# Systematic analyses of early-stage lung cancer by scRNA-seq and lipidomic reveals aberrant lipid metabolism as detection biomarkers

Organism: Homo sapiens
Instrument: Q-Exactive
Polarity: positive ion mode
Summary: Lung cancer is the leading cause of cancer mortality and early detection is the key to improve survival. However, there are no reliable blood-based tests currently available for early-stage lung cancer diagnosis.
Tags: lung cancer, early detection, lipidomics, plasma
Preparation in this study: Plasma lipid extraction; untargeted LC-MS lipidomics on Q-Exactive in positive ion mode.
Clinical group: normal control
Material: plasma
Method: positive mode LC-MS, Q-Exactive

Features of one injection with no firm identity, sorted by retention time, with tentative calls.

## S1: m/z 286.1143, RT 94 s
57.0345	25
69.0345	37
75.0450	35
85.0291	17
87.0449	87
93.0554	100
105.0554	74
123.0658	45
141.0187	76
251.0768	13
C9H20NO9+; most likely C9H16O9 as [M+NH4]+. No structure assigned. This scan alone may not settle the call.
Annotated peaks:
  251.0768 C9H15O8+
  141.0187 C6H5O4+
  123.0658 C4H11O4+
  105.0554 C4H9O3+
  93.0554 C3H9O3+
  87.0449 C4H7O2+
  85.0291 C4H5O2+
  75.0450 C3H7O2+
  69.0345 C4H5O+
  57.0345 C3H5O+

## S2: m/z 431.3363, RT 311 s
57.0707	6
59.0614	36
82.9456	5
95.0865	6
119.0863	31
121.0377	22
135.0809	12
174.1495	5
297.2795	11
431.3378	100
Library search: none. No formula scored well. By mass alone: 119.0863 C9H11+, 95.0865 C7H11+, 59.0614 C2H7N2+, 57.0707 C4H9+.

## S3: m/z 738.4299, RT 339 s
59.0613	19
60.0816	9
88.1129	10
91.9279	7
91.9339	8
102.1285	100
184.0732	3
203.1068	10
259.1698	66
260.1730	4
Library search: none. No formula scored well. By mass alone: 102.1285 C6H16N+, 88.1129 C5H14N+, 60.0816 C3H10N+, 59.0613 C2H7N2+.
